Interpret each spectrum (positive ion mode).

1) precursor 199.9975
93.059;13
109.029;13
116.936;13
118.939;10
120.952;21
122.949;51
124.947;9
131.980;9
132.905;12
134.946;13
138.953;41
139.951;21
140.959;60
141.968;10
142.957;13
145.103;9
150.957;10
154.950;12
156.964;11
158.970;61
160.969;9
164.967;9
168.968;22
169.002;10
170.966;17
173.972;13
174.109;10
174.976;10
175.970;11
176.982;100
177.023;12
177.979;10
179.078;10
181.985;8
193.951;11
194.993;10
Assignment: Likely inorganic or metal-containing ion. (p = 0.65). Eluted at 6.0 min.

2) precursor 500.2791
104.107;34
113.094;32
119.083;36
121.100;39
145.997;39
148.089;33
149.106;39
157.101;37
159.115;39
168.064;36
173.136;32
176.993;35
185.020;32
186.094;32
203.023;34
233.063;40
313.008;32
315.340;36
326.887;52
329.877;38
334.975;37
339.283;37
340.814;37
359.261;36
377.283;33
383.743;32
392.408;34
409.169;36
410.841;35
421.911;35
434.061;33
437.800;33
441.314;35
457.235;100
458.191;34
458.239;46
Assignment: Best ion formula, uncertain: C23H44NNaO7P+. This scan alone may not settle the call. Eluted at 6.0 min.

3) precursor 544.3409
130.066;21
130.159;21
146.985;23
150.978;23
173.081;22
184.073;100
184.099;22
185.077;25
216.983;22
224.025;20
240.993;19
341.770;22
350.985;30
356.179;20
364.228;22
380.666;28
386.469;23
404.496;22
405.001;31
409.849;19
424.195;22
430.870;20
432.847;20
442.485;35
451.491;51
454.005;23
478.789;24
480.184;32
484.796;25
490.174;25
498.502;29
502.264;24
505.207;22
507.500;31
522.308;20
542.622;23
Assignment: Best ion formula, uncertain: C28H51NO7P+. This scan alone may not settle the call. Much of the strong signal is not assigned to this ion. Eluted at 6.0 min.

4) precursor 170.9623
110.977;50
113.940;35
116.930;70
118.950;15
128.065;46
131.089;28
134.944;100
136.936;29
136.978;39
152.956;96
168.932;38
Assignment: Likely inorganic or metal-containing ion. (p = 0.65). Eluted at 6.0 min.

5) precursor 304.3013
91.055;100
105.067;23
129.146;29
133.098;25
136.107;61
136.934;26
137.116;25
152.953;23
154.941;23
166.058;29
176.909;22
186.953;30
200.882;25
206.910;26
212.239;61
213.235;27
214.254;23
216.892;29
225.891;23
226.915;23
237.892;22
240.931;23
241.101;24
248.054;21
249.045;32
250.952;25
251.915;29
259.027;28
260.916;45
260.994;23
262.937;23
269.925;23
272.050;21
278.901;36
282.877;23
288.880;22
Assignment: Best ion formula, uncertain: C21H38N+. This scan alone may not settle the call. Much of the strong signal is not assigned to this ion. Eluted at 5.9 min.

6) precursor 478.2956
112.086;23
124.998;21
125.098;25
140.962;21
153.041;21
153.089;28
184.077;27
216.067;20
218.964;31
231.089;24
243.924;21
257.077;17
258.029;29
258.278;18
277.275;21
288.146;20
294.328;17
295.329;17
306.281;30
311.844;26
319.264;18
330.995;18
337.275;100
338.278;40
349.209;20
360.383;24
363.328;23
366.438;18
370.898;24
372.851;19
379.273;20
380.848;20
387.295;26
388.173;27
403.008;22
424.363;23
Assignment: Best ion formula, uncertain: C23H45NO7P+. Eluted at 6.0 min.

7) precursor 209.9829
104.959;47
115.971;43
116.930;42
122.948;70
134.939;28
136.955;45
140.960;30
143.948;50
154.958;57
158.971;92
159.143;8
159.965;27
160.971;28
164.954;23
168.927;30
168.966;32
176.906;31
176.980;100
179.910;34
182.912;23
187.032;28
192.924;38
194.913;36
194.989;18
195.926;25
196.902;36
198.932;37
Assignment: Likely inorganic or metal-containing ion. (p = 0.65). Eluted at 6.0 min.

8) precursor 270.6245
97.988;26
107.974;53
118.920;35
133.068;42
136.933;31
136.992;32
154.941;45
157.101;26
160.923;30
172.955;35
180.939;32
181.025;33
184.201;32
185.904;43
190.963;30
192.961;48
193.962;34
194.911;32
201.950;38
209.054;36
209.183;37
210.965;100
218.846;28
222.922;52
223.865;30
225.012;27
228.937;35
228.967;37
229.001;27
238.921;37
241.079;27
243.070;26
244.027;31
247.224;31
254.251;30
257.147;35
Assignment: Likely inorganic or metal-containing ion. (p = 0.65). Eluted at 6.0 min.

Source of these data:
Source: Homo sapiens
Mass spectrometer: maXis
Preparation in this study: Mucus samples analysed by UPLC-MS/MS on a maXis QTOF instrument.
Material: sinus mucus
Dataset: CF sinusitis samples
Repository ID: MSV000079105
